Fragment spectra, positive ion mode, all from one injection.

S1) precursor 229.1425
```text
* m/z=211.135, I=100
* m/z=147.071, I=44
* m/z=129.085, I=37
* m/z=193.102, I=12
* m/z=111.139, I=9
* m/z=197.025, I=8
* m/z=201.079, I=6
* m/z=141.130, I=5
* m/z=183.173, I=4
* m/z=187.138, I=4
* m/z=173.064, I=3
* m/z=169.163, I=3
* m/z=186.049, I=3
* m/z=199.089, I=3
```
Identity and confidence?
Tentative composition C12H21O4+. A better scan would help confirm this. Confidence 0.68. RT = 10.8 min.
Peak assignments: 211.135: C12H19O3+ loss of H2O

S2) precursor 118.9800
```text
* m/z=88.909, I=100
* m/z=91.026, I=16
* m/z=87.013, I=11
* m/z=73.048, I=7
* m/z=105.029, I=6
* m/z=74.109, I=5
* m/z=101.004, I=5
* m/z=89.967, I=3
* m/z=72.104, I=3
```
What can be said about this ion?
Reads as inorganic or metal-containing ion. A better scan would help confirm this. Confidence 0.78. RT = 10.8 min

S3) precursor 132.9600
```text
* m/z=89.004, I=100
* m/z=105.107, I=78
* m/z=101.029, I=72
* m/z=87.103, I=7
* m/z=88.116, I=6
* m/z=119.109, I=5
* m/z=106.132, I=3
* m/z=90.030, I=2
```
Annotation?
Reads as inorganic or metal-containing ion. A better scan would help confirm this. Confidence 0.78. RT = 10.8 min

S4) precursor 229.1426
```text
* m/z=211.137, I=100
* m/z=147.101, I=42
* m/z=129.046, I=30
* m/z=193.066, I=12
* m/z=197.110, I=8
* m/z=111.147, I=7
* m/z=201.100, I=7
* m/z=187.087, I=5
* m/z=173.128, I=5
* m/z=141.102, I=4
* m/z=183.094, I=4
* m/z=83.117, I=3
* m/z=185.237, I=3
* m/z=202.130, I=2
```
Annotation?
Tentative composition C12H21O4+. A better scan would help confirm this. Some main peaks are unassigned, so the spectrum may be mixed. RT = 10.8 min

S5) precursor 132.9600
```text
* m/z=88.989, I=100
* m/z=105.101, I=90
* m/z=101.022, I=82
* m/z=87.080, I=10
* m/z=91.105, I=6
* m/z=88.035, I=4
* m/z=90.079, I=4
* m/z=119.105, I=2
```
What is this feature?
Reads as inorganic or metal-containing ion. A better scan would help confirm this. Confidence 0.78. RT = 10.8 min

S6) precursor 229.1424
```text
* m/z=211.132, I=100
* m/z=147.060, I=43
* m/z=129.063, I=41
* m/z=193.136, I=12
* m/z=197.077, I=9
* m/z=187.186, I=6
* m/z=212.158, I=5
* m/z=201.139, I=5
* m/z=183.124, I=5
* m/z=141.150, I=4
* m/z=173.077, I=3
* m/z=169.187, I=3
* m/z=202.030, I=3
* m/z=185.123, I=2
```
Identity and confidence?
Tentative composition C12H21O4+. A better scan would help confirm this. Confidence 0.78. RT = 10.9 min.
Peak assignments: 211.132: C12H19O3+ loss of H2O

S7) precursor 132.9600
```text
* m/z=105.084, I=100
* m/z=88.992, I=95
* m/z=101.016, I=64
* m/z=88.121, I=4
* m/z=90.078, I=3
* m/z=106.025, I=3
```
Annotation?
Reads as inorganic or metal-containing ion. A better scan would help confirm this. Confidence 0.78. RT = 10.9 min

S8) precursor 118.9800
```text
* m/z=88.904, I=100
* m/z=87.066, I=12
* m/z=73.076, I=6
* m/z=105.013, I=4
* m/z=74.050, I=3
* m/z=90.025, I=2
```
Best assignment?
Reads as inorganic or metal-containing ion. A better scan would help confirm this. Confidence 0.78. RT = 10.9 min

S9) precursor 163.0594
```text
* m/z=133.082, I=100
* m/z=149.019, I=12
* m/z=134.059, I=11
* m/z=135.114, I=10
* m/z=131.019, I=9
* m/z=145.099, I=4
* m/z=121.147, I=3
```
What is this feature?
Tentative composition C6H11O5+. A better scan would help confirm this. Some main peaks are unassigned, so the spectrum may be mixed. RT = 10.9 min

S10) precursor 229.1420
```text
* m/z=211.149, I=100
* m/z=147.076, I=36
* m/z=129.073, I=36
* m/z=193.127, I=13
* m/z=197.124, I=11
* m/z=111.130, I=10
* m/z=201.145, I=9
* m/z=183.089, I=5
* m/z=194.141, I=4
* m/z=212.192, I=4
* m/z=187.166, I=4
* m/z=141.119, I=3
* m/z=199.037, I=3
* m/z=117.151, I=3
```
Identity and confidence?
Tentative composition C12H21O4+. A better scan would help confirm this. Some main peaks are unassigned, so the spectrum may be mixed. RT = 10.9 min

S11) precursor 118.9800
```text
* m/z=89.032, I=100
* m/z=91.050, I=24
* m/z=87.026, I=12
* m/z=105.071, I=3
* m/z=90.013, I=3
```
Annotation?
Reads as inorganic or metal-containing ion. A better scan would help confirm this. Confidence 0.78. RT = 10.9 min

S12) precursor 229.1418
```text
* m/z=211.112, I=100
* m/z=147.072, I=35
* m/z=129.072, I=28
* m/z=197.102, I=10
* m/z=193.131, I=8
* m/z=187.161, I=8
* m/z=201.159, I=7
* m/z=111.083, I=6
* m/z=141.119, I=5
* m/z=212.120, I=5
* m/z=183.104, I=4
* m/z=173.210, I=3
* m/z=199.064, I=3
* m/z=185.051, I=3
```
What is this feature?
Tentative composition C12H21O4+. A better scan would help confirm this. Some main peaks are unassigned, so the spectrum may be mixed. RT = 10.9 min

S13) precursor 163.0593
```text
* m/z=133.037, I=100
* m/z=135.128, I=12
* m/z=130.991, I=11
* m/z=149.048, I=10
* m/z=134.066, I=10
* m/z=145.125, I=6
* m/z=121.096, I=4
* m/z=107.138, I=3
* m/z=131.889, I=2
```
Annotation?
Tentative composition C6H11O5+. A better scan would help confirm this. Some main peaks are unassigned, so the spectrum may be mixed. RT = 10.9 min

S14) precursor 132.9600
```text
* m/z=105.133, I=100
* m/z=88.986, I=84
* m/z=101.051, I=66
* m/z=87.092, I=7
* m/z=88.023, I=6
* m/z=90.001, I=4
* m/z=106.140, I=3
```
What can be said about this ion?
Reads as inorganic or metal-containing ion. A better scan would help confirm this. Confidence 0.78. RT = 10.9 min

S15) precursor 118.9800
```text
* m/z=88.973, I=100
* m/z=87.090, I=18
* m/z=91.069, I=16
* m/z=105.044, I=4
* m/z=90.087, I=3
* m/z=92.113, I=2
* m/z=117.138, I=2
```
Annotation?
Reads as inorganic or metal-containing ion. Confidence 0.80. RT = 10.9 min

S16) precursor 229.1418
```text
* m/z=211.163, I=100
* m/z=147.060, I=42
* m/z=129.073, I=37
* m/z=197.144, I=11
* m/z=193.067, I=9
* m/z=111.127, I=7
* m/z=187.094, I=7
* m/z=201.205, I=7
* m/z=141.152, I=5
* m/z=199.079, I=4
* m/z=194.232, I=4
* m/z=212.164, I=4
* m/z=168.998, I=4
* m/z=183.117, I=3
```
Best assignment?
Tentative composition C12H21O4+. A better scan would help confirm this. Some main peaks are unassigned, so the spectrum may be mixed. RT = 10.9 min

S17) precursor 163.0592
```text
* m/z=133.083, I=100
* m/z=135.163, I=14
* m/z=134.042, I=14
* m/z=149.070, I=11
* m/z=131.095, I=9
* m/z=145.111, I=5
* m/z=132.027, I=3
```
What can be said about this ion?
Tentative composition C6H11O5+. A better scan would help confirm this. Some main peaks are unassigned, so the spectrum may be mixed. RT = 10.9 min

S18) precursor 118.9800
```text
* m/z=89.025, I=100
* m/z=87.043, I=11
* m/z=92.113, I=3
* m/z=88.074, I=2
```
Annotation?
Reads as inorganic or metal-containing ion. A better scan would help confirm this. Confidence 0.78. RT = 10.9 min

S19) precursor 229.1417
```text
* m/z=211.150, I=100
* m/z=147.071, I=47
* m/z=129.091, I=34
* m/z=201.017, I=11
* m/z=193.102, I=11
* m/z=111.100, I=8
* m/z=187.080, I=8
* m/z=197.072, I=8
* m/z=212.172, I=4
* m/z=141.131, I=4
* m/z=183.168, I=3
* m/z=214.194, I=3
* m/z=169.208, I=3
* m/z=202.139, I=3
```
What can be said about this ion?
Tentative composition C12H21O4+. A better scan would help confirm this. Some main peaks are unassigned, so the spectrum may be mixed. RT = 10.9 min

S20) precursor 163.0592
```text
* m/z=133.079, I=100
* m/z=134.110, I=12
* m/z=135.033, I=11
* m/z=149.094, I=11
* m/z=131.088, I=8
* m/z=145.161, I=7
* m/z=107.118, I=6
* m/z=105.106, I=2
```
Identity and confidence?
Tentative composition C6H11O5+. A better scan would help confirm this. Some main peaks are unassigned, so the spectrum may be mixed. RT = 10.9 min

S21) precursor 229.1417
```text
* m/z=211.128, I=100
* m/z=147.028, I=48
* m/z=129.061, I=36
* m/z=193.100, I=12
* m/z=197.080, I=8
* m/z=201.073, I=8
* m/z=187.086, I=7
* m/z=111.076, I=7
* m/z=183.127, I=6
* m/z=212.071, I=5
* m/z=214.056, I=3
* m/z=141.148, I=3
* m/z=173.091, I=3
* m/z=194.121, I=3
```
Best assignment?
Tentative composition C12H21O4+. A better scan would help confirm this. RT = 10.9 min

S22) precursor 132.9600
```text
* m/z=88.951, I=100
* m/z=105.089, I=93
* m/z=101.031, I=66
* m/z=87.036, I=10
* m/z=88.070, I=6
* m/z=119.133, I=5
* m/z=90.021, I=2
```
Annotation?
Reads as inorganic or metal-containing ion. A better scan would help confirm this. Confidence 0.78. RT = 10.9 min

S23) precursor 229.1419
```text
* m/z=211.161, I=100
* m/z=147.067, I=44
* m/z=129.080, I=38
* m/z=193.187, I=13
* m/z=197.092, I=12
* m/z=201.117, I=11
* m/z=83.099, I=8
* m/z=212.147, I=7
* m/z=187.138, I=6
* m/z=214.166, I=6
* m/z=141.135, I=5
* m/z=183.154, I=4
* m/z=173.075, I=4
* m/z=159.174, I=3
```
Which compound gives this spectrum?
Tentative composition C12H21O4+. A better scan would help confirm this. Some main peaks are unassigned, so the spectrum may be mixed. RT = 10.9 min

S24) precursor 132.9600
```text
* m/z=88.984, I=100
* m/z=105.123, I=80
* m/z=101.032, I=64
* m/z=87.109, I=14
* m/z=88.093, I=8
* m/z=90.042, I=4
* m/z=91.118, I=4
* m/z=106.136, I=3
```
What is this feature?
Reads as inorganic or metal-containing ion. A better scan would help confirm this. Confidence 0.78. RT = 11.0 min

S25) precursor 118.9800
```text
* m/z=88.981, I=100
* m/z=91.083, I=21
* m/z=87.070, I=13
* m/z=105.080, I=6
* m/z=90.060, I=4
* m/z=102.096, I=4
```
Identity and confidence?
Reads as inorganic or metal-containing ion. Confidence 0.80. RT = 11.0 min

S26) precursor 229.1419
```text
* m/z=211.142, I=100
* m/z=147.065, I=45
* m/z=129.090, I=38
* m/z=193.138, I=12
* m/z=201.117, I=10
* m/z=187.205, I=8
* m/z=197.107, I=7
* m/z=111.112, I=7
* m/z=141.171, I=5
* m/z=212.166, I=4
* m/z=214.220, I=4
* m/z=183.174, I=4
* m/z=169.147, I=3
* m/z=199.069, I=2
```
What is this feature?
Tentative composition C12H21O4+. A better scan would help confirm this. Some main peaks are unassigned, so the spectrum may be mixed. RT = 11.0 min

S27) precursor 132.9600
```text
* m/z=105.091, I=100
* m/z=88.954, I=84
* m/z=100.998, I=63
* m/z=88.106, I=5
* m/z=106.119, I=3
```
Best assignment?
Reads as inorganic or metal-containing ion. A better scan would help confirm this. Confidence 0.78. RT = 11.0 min

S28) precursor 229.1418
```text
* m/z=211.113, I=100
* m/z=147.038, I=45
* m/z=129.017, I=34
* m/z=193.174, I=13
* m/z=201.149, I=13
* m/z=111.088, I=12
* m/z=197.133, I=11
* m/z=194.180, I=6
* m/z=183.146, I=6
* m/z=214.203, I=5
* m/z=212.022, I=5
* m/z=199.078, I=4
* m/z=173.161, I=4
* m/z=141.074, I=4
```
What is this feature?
Tentative composition C12H21O4+. A better scan would help confirm this. Some main peaks are unassigned, so the spectrum may be mixed. RT = 11.0 min

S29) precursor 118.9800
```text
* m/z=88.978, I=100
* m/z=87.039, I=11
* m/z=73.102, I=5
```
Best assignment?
Reads as inorganic or metal-containing ion. Confidence 0.65. RT = 11.0 min

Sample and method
Sample origin: Homo sapiens
Instrument: LTQ Orbitrap Velos (Thermo Scientific)
Material: maternal plasma
Data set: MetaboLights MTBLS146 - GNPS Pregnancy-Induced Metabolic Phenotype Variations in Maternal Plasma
